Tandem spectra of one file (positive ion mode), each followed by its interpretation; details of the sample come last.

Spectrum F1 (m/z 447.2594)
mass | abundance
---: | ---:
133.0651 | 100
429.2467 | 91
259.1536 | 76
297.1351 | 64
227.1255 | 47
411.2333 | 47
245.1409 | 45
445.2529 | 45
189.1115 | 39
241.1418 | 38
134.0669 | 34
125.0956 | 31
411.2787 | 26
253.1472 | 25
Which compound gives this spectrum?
Ion formula probably C22H39O9+. This scan alone may not settle the call. It comes off at 284 s.

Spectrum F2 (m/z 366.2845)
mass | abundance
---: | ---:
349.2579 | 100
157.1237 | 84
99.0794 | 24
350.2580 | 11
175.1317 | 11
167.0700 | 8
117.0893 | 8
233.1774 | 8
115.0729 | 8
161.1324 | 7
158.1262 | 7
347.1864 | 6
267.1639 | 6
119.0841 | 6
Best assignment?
Neutral losses: NH3 to 349.2579. Ion formula probably C18H40NO6+. This ion alone may not settle the call. Confidence 0.55. It comes off at 285 s.

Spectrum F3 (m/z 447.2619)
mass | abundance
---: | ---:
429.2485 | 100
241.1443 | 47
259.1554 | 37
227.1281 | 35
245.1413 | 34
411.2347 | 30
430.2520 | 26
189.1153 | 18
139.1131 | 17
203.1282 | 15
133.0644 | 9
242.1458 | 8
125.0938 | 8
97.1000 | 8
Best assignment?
Ion formula probably C22H39O9+. It comes off at 287 s.

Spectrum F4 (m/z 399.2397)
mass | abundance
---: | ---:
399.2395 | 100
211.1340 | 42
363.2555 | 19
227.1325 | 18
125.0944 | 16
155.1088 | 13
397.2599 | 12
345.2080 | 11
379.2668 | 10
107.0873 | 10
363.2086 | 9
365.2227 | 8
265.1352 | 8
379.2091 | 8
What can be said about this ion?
Neutral losses: 3 H2O to 345.2080. Ion formula probably C21H35O7+. This scan alone may not settle the call. It comes off at 288 s.

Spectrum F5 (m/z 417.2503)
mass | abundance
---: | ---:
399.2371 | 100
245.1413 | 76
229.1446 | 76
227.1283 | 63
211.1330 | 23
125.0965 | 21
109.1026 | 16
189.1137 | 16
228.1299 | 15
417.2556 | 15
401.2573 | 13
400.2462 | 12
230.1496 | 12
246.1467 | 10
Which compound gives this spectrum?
Candidate ion formulas, none certain: C22H33N4O4+ (score 0.30, explains 75%). It comes off at 289 s.

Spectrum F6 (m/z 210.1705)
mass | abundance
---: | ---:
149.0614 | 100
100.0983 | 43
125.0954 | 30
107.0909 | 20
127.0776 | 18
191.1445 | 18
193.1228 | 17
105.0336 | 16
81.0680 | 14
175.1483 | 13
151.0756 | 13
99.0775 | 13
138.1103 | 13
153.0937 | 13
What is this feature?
Not annotated. It comes off at 290 s.

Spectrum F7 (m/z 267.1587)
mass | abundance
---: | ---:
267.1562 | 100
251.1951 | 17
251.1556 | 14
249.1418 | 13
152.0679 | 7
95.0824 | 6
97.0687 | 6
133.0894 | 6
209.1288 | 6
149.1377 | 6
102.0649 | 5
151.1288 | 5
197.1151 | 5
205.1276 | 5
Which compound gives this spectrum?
No confident match or formula. It comes off at 291 s.

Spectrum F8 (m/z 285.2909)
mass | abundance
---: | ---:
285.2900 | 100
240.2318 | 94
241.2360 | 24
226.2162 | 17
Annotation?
Neutral losses: C2H7N to 240.2318, C3H9N to 226.2162. Assigned ions: 240.2318 C15H30NO+, 226.2162 C14H28NO+. Ion formula probably C17H37N2O+. Confidence 0.58. It comes off at 292 s.
Possible structures for C17H36N2O [M+H]+ (probability): 0.11 N-[2-(dimethylamino)ethyl]tridecanamide, CCCCCCCCCCCCC(=O)NCCN(C)C | 0.09 N-[3-(Dimethylamino)propyl]dodecanamide, CCCCCCCCCCCC(=O)NCCCN(C)C | 0.80 none of these

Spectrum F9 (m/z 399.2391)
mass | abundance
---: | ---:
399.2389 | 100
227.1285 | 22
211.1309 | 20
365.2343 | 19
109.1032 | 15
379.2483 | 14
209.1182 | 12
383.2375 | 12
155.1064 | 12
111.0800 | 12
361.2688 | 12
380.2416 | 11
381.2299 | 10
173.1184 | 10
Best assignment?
Neutral losses: H2O to 381.2299. Ion formula probably C21H35O7+. This scan alone may not settle the call. It comes off at 292 s.

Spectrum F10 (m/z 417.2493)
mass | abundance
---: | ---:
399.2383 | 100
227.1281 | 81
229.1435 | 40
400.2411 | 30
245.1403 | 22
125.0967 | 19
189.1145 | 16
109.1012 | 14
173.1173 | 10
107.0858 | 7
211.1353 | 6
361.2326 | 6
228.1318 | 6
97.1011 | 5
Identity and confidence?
Neutral losses: H2O to 399.2383. Ion formula probably C21H37O8+. This ion alone may not settle the call. Confidence 0.75. It comes off at 292 s.

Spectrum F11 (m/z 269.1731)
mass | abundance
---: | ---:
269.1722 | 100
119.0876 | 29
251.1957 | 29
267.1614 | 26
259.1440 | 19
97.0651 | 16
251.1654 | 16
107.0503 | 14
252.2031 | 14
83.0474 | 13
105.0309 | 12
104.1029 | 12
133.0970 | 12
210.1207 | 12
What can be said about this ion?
Unassigned. It comes off at 297 s.

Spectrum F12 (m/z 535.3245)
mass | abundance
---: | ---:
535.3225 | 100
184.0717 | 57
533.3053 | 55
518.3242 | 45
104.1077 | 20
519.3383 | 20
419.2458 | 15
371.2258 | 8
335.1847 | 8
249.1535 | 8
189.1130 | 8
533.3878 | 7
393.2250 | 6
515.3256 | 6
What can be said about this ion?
Small ions: 104.1077 C5H14NO+. Commonly read as 104.1077 (choline), though other structures fit. It comes off at 298 s.

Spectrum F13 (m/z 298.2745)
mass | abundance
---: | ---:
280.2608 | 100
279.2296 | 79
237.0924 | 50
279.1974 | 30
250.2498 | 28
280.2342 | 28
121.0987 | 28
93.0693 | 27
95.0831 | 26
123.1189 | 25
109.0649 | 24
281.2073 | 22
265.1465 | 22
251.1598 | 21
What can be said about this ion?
No annotation. It comes off at 304 s.

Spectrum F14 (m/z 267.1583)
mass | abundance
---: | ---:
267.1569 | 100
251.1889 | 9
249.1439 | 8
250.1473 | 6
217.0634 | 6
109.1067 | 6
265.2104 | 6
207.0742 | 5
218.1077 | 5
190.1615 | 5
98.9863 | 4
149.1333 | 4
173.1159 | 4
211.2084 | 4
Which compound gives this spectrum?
Small ions: 149.1333 C11H17+. It comes off at 305 s.

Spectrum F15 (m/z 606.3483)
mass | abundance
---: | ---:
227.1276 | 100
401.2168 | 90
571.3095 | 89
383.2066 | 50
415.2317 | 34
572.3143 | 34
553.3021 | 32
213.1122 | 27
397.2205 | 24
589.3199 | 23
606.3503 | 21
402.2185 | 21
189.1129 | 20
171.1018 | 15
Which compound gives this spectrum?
Neutral losses: NH3 to 589.3199, H2O + NH3 to 571.3095. Fragments: 571.3095 C29H47O11+, 553.3021 C29H45O10+, 415.2317 C21H35O8+, 401.2168 C20H33O8+, 383.2066 C20H31O7+, 227.1276 C12H19O4+. Ion formula probably C29H52NO12+. It comes off at 318 s.

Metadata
Study organism: Homo sapiens
Mass spectrometer: maXis
Preparation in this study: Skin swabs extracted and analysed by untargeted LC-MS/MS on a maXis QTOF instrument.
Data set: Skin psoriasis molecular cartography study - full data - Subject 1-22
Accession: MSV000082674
